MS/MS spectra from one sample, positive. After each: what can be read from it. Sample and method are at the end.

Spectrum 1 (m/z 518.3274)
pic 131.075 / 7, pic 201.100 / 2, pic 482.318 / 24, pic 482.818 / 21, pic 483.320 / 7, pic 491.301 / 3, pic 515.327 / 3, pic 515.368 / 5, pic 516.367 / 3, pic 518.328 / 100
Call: Ion formula probably C26H49NO7P+. This scan alone may not settle the call. Observed at 7.0 min.

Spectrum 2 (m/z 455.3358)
pic 109.106 / 1, pic 115.040 / 10 = C5H7O3+, pic 119.087 / 1 = C9H11+, pic 133.105 / 2, pic 163.151 / 1 = C12H19+, pic 167.113 / 2, pic 242.144 / 2, pic 363.289 / 1, pic 453.263 / 2, pic 455.337 / 100 = C24H48NaO6+ (precursor)
Call: C24H48NaO6+; most likely C24H48O6 as [M+Na]+. No structure assigned. This scan alone may not settle the call. Observed at 7.3 min.

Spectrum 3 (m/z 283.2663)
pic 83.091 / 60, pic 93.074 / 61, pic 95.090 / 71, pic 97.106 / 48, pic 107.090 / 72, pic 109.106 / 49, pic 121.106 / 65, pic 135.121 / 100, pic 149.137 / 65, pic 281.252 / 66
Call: Ion formula probably C18H35O2+. This scan alone may not settle the call. Some main peaks are unassigned, so the spectrum may be mixed. Observed at 7.2 min.

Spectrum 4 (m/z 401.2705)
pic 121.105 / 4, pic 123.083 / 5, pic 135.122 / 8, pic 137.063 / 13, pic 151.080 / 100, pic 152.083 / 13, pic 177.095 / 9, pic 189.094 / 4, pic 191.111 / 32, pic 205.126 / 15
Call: Ion formula probably C25H37O4+. Some main peaks are unassigned, so the spectrum may be mixed. Observed at 7.1 min.

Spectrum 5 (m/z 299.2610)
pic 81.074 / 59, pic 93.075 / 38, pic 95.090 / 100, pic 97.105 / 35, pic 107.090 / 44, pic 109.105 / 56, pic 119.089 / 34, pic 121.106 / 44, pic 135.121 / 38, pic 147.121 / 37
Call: Ion formula C18H35O3+; adduct and structure open. This scan alone may not settle the call. Some main peaks are unassigned, so the spectrum may be mixed. Observed at 6.8 min.

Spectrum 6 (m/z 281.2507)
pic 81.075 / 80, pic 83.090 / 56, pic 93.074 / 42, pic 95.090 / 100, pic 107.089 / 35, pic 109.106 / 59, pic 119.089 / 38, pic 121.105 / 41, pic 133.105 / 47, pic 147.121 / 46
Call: Ion formula C18H33O2+; adduct and structure open. Some main peaks are unassigned, so the spectrum may be mixed. Observed at 6.8 min.

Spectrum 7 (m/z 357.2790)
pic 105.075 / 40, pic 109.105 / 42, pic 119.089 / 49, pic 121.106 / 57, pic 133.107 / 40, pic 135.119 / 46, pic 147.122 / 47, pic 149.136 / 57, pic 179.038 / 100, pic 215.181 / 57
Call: Ion formula probably C24H37O2+. Observed at 6.6 min.

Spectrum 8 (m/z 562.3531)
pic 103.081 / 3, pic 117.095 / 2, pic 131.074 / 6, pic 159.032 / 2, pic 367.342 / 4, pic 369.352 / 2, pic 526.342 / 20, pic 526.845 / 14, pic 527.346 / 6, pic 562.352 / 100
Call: No formula scored well. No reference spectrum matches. Observed at 7.1 min.

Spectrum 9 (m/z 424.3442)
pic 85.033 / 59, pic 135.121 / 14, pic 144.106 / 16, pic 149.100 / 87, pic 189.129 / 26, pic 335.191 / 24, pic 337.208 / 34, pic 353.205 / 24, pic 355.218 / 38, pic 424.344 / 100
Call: Ion formula probably C25H46NO4+. This scan alone may not settle the call. Some main peaks are unassigned, so the spectrum may be mixed. Observed at 6.7 min.

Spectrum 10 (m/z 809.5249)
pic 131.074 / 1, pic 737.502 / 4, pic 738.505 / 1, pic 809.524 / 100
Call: C39H78NaO15+; most likely C39H78O15 as [M+Na]+. No structure assigned. Another ion of the same compound would help confirm this. Observed at 6.6 min.

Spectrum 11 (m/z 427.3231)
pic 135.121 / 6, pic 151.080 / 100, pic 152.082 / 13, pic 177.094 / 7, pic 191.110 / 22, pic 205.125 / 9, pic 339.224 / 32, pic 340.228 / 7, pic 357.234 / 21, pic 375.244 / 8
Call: C28H43O3+; most likely C28H42O3 as [M+H]+. No structure assigned. Some main peaks are unassigned, so the spectrum may be mixed. Observed at 7.2 min.

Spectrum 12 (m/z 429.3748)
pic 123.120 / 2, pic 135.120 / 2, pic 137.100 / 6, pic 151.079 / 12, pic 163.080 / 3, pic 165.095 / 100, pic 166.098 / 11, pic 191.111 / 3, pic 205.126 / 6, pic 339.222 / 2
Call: Ion formula probably C29H49O2+. This scan alone may not settle the call. Some main peaks are unassigned, so the spectrum may be mixed. Observed at 7.4 min.

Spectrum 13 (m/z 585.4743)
pic 109.105 / 13, pic 123.120 / 12, pic 261.224 / 29 = C18H29O+, pic 279.235 / 100 = C18H31O2+, pic 280.237 / 25, pic 297.245 / 19 = C18H33O3+, pic 547.347 / 13, pic 567.464 / 11 = C34H63O6+ loss of H2O, pic 583.359 / 38, pic 583.858 / 20
Call: Ion formula probably C34H65O7+. Observed at 7.5 min.

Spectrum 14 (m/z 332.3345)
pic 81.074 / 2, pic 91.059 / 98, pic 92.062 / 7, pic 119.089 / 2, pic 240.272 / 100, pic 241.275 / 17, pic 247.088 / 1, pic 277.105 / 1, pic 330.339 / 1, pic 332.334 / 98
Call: [M]+ of C23H42N: Benzyl-dimethyl-tetradecylammonium, CCCCCCCCCCCCCC[N+](C)(C)Cc1ccccc1, or an isomer much like it. Observed at 7.1 min.

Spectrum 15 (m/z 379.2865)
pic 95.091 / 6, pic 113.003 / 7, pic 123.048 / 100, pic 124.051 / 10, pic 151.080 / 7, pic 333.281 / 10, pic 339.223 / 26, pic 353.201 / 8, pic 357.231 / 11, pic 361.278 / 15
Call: C23H39O4+; most likely C23H38O4 as [M+H]+. No structure assigned. Some main peaks are unassigned, so the spectrum may be mixed. Observed at 7.2 min.

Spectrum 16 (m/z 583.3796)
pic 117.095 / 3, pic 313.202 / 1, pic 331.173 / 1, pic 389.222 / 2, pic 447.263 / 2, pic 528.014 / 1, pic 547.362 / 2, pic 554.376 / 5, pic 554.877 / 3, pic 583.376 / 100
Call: Losses from the precursor: 2 H2O to 547.362. No formula scored well. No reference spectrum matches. Observed at 7.9 min.

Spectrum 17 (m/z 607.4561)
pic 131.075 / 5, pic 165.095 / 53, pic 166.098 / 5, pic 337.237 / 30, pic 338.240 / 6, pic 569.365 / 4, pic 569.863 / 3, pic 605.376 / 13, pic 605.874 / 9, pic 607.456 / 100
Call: Ion formula probably C34H64NaO7+. This scan alone may not settle the call. Observed at 7.5 min.

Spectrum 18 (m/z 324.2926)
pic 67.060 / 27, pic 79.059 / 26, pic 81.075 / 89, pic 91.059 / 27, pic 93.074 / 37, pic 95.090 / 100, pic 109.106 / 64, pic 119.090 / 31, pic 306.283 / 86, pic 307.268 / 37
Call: Ion formula probably C20H38NO2+. This scan alone may not settle the call. Some main peaks are unassigned, so the spectrum may be mixed. Observed at 7.3 min.

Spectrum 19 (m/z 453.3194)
pic 95.086 / 2 = C7H11+, pic 115.041 / 16 = C5H7O3+, pic 137.065 / 4, pic 165.094 / 2, pic 167.116 / 2, pic 317.252 / 2 = C21H33O2+, pic 337.201 / 2 = C17H30NaO5+, pic 361.272 / 3, pic 450.361 / 3, pic 453.320 / 100 = C24H46NaO6+ (precursor)
Call: C24H46NaO6+; most likely C24H46O6 as [M+Na]+. No structure assigned. This scan alone may not settle the call. Observed at 6.9 min.

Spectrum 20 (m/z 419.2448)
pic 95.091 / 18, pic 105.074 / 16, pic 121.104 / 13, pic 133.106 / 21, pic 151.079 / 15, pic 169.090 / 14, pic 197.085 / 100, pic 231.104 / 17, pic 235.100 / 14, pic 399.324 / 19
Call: Ion formula probably C24H35O6+. This scan alone may not settle the call. Some main peaks are unassigned, so the spectrum may be mixed. Observed at 7.0 min.

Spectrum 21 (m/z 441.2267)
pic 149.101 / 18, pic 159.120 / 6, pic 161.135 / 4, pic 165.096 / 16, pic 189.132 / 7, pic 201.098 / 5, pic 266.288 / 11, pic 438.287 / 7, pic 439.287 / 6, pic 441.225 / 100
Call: Ion formula probably C24H34NaO6+. This scan alone may not settle the call. Observed at 7.0 min.

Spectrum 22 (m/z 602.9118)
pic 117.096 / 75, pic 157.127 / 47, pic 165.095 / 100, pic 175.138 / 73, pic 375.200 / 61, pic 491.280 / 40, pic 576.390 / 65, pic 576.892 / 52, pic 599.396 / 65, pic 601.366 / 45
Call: No formula scored well. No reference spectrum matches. Observed at 7.8 min.

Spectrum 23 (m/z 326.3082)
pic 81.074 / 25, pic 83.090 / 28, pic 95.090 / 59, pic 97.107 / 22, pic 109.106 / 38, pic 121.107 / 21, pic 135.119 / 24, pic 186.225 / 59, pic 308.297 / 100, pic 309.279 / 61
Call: Ion formula probably C20H40NO2+. Observed at 7.7 min.

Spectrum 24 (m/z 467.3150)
pic 149.129 / 1, pic 151.081 / 2, pic 173.061 / 1 = C11H9O2+, pic 242.143 / 2, pic 294.315 / 1, pic 317.247 / 14, pic 318.257 / 3, pic 464.300 / 2, pic 465.296 / 8, pic 467.315 / 100 = C28H44NaO4+ (precursor)
Call: Ion formula probably C28H44NaO4+. This scan alone may not settle the call. Observed at 7.3 min.

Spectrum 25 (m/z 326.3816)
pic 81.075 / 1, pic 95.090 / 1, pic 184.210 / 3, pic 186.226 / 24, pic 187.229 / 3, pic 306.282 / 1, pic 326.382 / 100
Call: Ion formula probably C22H48N+. This scan alone may not settle the call. Observed at 7.4 min.

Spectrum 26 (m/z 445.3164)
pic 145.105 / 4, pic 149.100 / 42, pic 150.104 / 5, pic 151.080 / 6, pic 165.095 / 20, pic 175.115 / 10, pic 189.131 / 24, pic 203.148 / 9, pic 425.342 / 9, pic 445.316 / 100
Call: No formula scored well. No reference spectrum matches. Observed at 6.7 min.

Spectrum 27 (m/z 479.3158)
pic 149.134 / 3 = C11H17+, pic 165.096 / 8, pic 187.039 / 4, pic 327.196 / 11, pic 341.307 / 3 = C21H41O3+, pic 395.257 / 11, pic 479.316 / 100 = C29H44NaO4+ (precursor)
Call: C29H44NaO4+; most likely C29H44O4 as [M+Na]+. No structure assigned. Observed at 7.6 min.
Candidates for C29H44O4 [M+Na]+, with the chance of each: CC(C)=CC(O)C(O)C(C)=CCCC(C)=CCCC1(C)CCc2c(C)c(O)c(C)c(C)c2O1 (in silico): 8%; CC(=CCCC(C)=CCCC1(C)CCc2c(C)c(O)c(C)c(C)c2O1)CCC=C(CO)CO: 4%; not listed: 88%

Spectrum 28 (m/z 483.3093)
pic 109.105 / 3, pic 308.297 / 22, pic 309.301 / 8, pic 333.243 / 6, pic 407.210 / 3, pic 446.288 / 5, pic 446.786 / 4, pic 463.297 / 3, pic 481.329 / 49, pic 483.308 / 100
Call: Ion formula probably C28H44NaO5+. Another ion of the same compound would help confirm this. Observed at 6.6 min.

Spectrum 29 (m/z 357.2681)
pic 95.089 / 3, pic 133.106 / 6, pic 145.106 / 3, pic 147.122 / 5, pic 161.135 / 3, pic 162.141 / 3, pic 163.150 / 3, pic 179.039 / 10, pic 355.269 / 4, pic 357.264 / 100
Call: No formula scored well. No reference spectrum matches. Observed at 6.7 min.

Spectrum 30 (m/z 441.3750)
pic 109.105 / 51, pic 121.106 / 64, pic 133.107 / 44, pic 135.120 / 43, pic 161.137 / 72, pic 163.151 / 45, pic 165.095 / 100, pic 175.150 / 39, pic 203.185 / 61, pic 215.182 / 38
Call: Ion formula C30H49O2+; adduct and structure open. This scan alone may not settle the call. Some main peaks are unassigned, so the spectrum may be mixed. Observed at 7.7 min.

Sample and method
Sample origin: Mus musculus
Acquired on: impact
Sample: health: Chagas disease (infected); method: LC-MS C18 positive ESI, maXis Impact; time: day 28 post-infection; extract: 50% methanol; infection phase: post; material: feces; treatment: Trypanosoma cruzi infection (CL+Luc); latitude and longitude as deposited: 32.84 N, 117.26 W
